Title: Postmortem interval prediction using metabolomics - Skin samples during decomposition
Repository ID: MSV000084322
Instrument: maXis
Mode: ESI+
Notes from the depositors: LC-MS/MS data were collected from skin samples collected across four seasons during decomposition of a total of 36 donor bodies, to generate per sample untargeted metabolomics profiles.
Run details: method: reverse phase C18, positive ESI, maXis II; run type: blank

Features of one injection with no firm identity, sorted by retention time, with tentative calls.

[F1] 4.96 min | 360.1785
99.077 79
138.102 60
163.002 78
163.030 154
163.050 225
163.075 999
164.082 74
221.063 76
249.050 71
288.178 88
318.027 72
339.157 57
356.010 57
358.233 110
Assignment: Composition C20H26NO5+; not identified further. A better scan would help confirm this.
Peak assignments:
163.075: C10H11O2+

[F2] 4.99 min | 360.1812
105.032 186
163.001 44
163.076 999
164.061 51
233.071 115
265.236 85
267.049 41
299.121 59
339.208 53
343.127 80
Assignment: Best ion formula, uncertain: C20H26NO5+. A better scan would help confirm this.
Peak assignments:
163.076: C10H11O2+
105.032: C7H5O+

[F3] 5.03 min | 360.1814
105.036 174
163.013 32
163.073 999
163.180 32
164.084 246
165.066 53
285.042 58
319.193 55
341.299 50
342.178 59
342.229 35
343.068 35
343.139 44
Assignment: Composition C20H26NO5+; not identified further. A better scan would help confirm this. Much of the strong signal is not assigned to this ion.

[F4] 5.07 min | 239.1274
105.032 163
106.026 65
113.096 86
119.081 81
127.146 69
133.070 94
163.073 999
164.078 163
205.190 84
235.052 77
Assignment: Composition C13H19O4+; not identified further. A better scan would help confirm this. Much of the strong signal is not assigned to this ion.

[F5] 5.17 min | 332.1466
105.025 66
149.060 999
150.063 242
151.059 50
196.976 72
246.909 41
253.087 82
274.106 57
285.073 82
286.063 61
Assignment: C18H22NO5+; most likely C18H18O5 as [M+NH4]+. No structure assigned. A better scan would help confirm this.
Peak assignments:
274.106: C15H16NO4+ (loss of C3H6O)
253.087: C16H13O3+ (loss of C2H9NO2)
151.059: C5H11O5+
149.060: C9H9O2+
Candidates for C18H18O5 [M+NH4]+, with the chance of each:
Diethylene glycol dibenzoate, O=C(OCCOCCOC(=O)c1ccccc1)c1ccccc1 (32%)
none of these (68%)

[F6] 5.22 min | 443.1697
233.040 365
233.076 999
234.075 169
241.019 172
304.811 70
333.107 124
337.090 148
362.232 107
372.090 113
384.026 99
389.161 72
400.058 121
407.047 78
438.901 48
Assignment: Best ion formula, uncertain: C22H28NaO8+. A better scan would help confirm this.
Peak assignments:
233.076: C11H14NaO4+

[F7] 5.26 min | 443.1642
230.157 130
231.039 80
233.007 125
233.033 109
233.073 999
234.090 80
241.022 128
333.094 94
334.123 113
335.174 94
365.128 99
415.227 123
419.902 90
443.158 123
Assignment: Best ion formula, uncertain: C22H28NaO8+. A better scan would help confirm this. Much of the strong signal is not assigned to this ion.

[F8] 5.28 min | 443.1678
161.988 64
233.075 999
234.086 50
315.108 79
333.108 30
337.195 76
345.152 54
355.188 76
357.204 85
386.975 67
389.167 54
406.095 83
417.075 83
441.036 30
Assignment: Best ion formula, uncertain: C22H28NaO8+. A better scan would help confirm this. Much of the strong signal is not assigned to this ion.

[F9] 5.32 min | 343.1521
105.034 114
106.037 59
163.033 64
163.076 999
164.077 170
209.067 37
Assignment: Tentatively Di(propylene glycol) dibenzoate, CC(COCC(C)OC(=O)c1ccccc1)OC(=O)c1ccccc1 (C20H22O5, [M+H]+). A better scan would help confirm this.
Peak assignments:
163.076: C10H11O2+
105.034: C7H5O+
Candidates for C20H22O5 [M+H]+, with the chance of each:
Di(propylene glycol) dibenzoate, CC(COCC(C)OC(=O)c1ccccc1)OC(=O)c1ccccc1 (50%)
2-(2-benzoyloxypropoxy)propyl benzoate, CC(COC(=O)c1ccccc1)OCC(C)OC(=O)c1ccccc1 (6%)
3-(3-benzoyloxypropoxy)propyl benzoate, O=C(OCCCOCCCOC(=O)c1ccccc1)c1ccccc1 (6%)
3-(2-benzoyloxypropoxy)propyl benzoate, CC(COCCCOC(=O)c1ccccc1)OC(=O)c1ccccc1 (3%)
none of these (35%)

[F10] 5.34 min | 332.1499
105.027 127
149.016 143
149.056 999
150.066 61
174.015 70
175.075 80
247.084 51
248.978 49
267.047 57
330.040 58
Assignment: Best ion formula, uncertain: C18H22NO5+. A better scan would help confirm this. Much of the strong signal is not assigned to this ion.

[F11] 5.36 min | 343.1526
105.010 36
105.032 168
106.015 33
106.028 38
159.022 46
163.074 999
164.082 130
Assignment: Tentatively Di(propylene glycol) dibenzoate, CC(COCC(C)OC(=O)c1ccccc1)OC(=O)c1ccccc1 (C20H22O5, [M+H]+). Class: Benzene and substituted derivatives.
Peak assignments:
163.074: C10H11O2+
105.032: C7H5O+
Candidates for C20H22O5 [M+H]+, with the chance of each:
Di(propylene glycol) dibenzoate, CC(COCC(C)OC(=O)c1ccccc1)OC(=O)c1ccccc1 (60%)
2-(2-benzoyloxypropoxy)propyl benzoate, CC(COC(=O)c1ccccc1)OCC(C)OC(=O)c1ccccc1 (11%)
3-(3-benzoyloxypropoxy)propyl benzoate, O=C(OCCCOCCCOC(=O)c1ccccc1)c1ccccc1 (10%)
2-(1-benzoyloxypropan-2-yloxy)propyl benzoate, CC(COC(=O)c1ccccc1)OC(C)COC(=O)c1ccccc1 (9%)
none of these (10%)

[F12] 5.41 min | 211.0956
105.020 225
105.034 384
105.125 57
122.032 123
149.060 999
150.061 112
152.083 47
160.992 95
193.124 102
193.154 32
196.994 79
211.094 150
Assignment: C11H15O4+; most likely C11H14O4 as [M+H]+. No structure assigned.
Peak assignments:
149.060: C9H9O2+ (loss of C2H6O2)
105.034: C7H5O+
105.020: C3H5O4+
Candidates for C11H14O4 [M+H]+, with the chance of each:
2-(2-Hydroxyethoxy)ethyl benzoate, O=C(OCCOCCO)c1ccccc1 (46%)
2-(methoxymethoxy)ethyl benzoate, COCOCCOC(=O)c1ccccc1 (18%)
none of these (36%)

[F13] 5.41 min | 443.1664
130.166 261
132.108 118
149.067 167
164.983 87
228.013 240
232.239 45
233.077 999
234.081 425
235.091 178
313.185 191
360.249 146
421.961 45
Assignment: Composition C22H28NaO8+; not identified further. A better scan would help confirm this. Much of the strong signal is not assigned to this ion.

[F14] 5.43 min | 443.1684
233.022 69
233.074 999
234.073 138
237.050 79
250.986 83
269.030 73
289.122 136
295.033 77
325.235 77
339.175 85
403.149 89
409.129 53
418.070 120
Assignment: Best ion formula, uncertain: C22H28NaO8+. A better scan would help confirm this. Much of the strong signal is not assigned to this ion.

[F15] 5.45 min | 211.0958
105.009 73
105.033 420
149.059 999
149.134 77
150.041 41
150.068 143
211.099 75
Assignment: Likely 2-(2-Hydroxyethoxy)ethyl benzoate, O=C(OCCOCCO)c1ccccc1 (C11H14O4, [M+H]+).
Peak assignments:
211.099: C11H15O4+ (precursor)
149.059: C9H9O2+ (loss of C2H6O2)
105.033: C7H5O+ benzoyl
Candidates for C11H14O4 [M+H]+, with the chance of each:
2-(2-Hydroxyethoxy)ethyl benzoate, O=C(OCCOCCO)c1ccccc1 (75%)
none of these (25%)

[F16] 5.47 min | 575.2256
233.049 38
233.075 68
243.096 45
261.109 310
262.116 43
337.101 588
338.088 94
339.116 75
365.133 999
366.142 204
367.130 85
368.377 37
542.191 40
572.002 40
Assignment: C31H36NaO9+; most likely C31H36O9 as [M+Na]+. No structure assigned. A better scan would help confirm this.
Peak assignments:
367.130: C23H20NaO3+
365.133: C20H22NaO5+
261.109: C13H18NaO4+

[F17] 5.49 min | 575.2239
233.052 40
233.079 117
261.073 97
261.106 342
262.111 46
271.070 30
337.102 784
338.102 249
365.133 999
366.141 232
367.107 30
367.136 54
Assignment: C31H36NaO9+; most likely C31H36O9 as [M+Na]+. No structure assigned.
Peak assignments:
365.133: C20H22NaO5+
337.102: C18H18NaO5+

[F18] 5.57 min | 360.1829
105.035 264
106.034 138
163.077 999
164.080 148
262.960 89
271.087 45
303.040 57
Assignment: Likely Di(propylene glycol) dibenzoate, CC(COCC(C)OC(=O)c1ccccc1)OC(=O)c1ccccc1 or a close isomer (C20H22O5, [M+NH4]+). A better scan would help confirm this.
Peak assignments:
163.077: C10H11O2+
Candidates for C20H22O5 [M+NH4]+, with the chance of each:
Di(propylene glycol) dibenzoate, CC(COCC(C)OC(=O)c1ccccc1)OC(=O)c1ccccc1 (46%)
2-(2-benzoyloxypropoxy)propyl benzoate, CC(COC(=O)c1ccccc1)OCC(C)OC(=O)c1ccccc1 (19%)
2-(1-benzoyloxypropan-2-yloxy)propyl benzoate, CC(COC(=O)c1ccccc1)OC(C)COC(=O)c1ccccc1 (9%)
3-(3-benzoyloxypropoxy)propyl benzoate, O=C(OCCCOCCCOC(=O)c1ccccc1)c1ccccc1 (8%)
none of these (18%)

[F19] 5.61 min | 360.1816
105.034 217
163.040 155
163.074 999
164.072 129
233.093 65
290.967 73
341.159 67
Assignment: Best ion formula, uncertain: C20H26NO5+. A better scan would help confirm this.
Peak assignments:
164.072: C9H10NO2+
163.074: C10H11O2+
163.040: C9H7O3+
105.034: C7H5O+
Candidates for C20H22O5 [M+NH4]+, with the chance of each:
Di(propylene glycol) dibenzoate, CC(COCC(C)OC(=O)c1ccccc1)OC(=O)c1ccccc1 (30%)
2-(2-benzoyloxypropoxy)propyl benzoate, CC(COC(=O)c1ccccc1)OCC(C)OC(=O)c1ccccc1 (8%)
none of these (62%)

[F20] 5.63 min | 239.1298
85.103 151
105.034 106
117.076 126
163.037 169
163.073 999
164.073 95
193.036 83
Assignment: Best ion formula, uncertain: C13H19O4+. A better scan would help confirm this. Much of the strong signal is not assigned to this ion.

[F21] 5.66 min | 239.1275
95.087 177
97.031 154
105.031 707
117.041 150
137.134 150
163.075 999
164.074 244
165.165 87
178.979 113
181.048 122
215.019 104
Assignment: Composition C13H19O4+; not identified further. A better scan would help confirm this.

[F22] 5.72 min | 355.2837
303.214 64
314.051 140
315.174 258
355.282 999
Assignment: Composition C21H39O4+; not identified further. A better scan would help confirm this.

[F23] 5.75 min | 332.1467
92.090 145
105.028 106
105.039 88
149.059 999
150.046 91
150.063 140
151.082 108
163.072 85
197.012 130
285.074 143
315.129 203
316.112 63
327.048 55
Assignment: Composition C18H22NO5+; not identified further. A better scan would help confirm this.
Peak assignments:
149.059: C9H9O2+

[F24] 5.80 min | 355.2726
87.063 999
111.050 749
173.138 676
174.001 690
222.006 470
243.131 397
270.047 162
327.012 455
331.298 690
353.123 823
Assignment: Best ion formula, uncertain: C21H36N2NaO+. Another ion of the same compound would help confirm this.

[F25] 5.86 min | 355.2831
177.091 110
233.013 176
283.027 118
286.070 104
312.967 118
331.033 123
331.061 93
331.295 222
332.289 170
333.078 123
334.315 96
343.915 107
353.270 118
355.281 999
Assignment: Composition C21H39O4+; not identified further. A better scan would help confirm this.

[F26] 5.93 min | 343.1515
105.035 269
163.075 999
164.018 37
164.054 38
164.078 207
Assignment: Likely Di(propylene glycol) dibenzoate, CC(COCC(C)OC(=O)c1ccccc1)OC(=O)c1ccccc1 or a close isomer (C20H22O5, [M+H]+). A better scan would help confirm this.
Peak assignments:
163.075: C10H11O2+
Candidates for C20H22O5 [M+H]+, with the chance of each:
Di(propylene glycol) dibenzoate, CC(COCC(C)OC(=O)c1ccccc1)OC(=O)c1ccccc1 (39%)
2-(2-benzoyloxypropoxy)propyl benzoate, CC(COC(=O)c1ccccc1)OCC(C)OC(=O)c1ccccc1 (9%)
3-(3-benzoyloxypropoxy)propyl benzoate, O=C(OCCCOCCCOC(=O)c1ccccc1)c1ccccc1 (8%)
2-(1-benzoyloxypropan-2-yloxy)propyl benzoate, CC(COC(=O)c1ccccc1)OC(C)COC(=O)c1ccccc1 (7%)
none of these (37%)

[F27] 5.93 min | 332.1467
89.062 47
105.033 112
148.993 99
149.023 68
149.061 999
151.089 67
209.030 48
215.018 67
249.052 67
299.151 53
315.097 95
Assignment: Composition C18H22NO5+; not identified further. A better scan would help confirm this.
Peak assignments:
149.061: C9H9O2+
149.023: C8H5O3+
105.033: C7H5O+
Candidates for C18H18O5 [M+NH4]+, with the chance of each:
Diethylene glycol dibenzoate, O=C(OCCOCCOC(=O)c1ccccc1)c1ccccc1 (30%)
none of these (70%)

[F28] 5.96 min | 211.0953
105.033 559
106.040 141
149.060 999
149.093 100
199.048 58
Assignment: Likely 2-(2-Hydroxyethoxy)ethyl benzoate, O=C(OCCOCCO)c1ccccc1 (C11H14O4, [M+H]+).
Peak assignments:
149.060: C9H9O2+ (loss of C2H6O2)
105.033: C7H5O+ benzoyl
Candidates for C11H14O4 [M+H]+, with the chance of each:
2-(2-Hydroxyethoxy)ethyl benzoate, O=C(OCCOCCO)c1ccccc1 (75%)
none of these (25%)

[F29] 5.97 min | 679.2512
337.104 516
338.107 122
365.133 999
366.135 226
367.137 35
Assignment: Ranked ion formulas (unconfirmed): C40H39O10+ (100% of fragment height).
